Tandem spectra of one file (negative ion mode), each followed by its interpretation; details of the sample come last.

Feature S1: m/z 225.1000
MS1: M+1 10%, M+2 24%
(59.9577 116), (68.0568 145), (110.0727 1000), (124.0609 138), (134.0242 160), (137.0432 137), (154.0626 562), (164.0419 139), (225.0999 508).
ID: [M-H]- of C9H14N4O3; best candidate, uncertain: Carnosine, NCCC(=O)NC(Cc1cnc[nH]1)C(=O)O. Retention 1.9 min. Collision energy 40.
Ranked candidates for C9H14N4O3 [M-H]-: Carnosine, NCCC(=O)NC(Cc1cnc[nH]1)C(=O)O 0.55; Alanylhistidine, CC(N)C(=O)NC(Cc1cnc[nH]1)C(=O)O 0.03; other 0.42
Annotated peaks: m/z 110.0727 C5H8N3-; m/z 154.0626 C6H8N3O2- (loss of C3H5NO); m/z 225.0999 C9H13N4O3- (precursor)

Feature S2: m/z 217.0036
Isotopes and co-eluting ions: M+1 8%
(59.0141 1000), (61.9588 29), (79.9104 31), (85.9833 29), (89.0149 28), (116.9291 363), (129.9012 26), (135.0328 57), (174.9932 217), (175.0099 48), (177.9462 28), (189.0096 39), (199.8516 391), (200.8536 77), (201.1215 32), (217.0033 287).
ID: Precursor loses C2H2O to 174.9932. Retention 1.9 min. Collision energy 40.

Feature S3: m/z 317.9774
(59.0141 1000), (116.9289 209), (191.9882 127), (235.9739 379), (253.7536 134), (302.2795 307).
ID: Reads as salt cluster ion (C6H11NO8PNaK-). Retention 1.9 min. Collision energy 40.

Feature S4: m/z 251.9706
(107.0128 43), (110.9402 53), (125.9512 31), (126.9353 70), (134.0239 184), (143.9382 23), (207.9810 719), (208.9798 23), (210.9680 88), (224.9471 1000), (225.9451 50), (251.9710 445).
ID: Reads as inorganic or metal-containing ion. Retention 1.9 min. Collision energy 40.

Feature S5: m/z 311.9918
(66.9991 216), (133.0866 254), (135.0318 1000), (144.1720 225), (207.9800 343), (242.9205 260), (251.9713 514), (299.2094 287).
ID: Precursor loses C2H4O2 to 251.9713. Retention 1.9 min. Collision energy 40.

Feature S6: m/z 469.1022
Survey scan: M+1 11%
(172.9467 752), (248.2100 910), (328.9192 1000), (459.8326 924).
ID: Reads as inorganic or metal-containing ion. Retention 1.9 min. Collision energy 40.

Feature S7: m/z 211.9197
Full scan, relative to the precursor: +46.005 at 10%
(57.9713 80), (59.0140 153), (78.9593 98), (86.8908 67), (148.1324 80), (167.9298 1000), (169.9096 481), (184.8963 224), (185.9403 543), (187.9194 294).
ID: Reads as inorganic or metal-containing ion. Retention 2.0 min. Collision energy 40.

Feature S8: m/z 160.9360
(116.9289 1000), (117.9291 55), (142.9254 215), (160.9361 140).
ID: Reads as inorganic or metal-containing ion. Retention 2.0 min. Collision energy 40.

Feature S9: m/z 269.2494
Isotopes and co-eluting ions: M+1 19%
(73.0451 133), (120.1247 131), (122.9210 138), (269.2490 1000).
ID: Composition C17H33O2-; not identified further. Retention 2.0 min. Collision energy 40.

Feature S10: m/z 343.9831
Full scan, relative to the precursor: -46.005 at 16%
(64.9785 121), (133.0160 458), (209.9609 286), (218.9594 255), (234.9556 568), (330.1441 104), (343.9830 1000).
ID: Reads as inorganic or metal-containing ion. Retention 2.0 min. Collision energy 40.

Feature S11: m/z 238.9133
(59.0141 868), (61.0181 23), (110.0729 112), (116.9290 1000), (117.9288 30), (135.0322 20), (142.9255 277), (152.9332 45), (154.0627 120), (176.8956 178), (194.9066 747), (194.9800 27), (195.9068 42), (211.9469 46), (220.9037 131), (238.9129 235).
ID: Reads as inorganic or metal-containing ion. Retention 2.0 min. Collision energy 40.

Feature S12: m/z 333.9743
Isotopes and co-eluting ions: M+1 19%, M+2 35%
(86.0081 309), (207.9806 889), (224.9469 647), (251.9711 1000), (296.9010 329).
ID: Reads as inorganic or metal-containing ion. This scan alone may not settle the call. Retention 2.0 min. Collision energy 40.

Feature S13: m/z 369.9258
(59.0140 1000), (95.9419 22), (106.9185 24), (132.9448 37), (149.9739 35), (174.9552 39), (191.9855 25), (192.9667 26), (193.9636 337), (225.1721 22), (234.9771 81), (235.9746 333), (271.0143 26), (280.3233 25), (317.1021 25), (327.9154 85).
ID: Reads as inorganic or metal-containing ion. Retention 2.0 min. Collision energy 40.

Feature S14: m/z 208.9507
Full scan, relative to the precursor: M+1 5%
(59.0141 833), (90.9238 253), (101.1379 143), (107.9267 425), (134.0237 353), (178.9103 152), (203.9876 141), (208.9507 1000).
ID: Reads as inorganic or metal-containing ion. This scan alone may not settle the call. Retention 2.0 min. Collision energy 40.

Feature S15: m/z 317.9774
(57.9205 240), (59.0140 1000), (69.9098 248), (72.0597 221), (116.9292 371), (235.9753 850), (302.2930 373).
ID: Reads as salt cluster ion (C6H11NO8PNaK-). Retention 2.1 min. Collision energy 40.

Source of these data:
Sample origin: Mus musculus
Mass spectrometer: Thermo Q Exactive HF hybrid Orbitrap
Preparation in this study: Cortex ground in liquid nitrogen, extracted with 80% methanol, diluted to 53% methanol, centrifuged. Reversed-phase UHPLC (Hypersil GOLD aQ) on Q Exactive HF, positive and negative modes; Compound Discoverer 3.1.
Sample metadata: genotype: Shank3b knockout; material: anterior cingulate cortex; chromatography: Reversed phase; Thermo Hypersil GOLD aQ (100 x 2.1mm,1.9um); sample source: Anterior Cingulate Cortex; treatment: KO
Data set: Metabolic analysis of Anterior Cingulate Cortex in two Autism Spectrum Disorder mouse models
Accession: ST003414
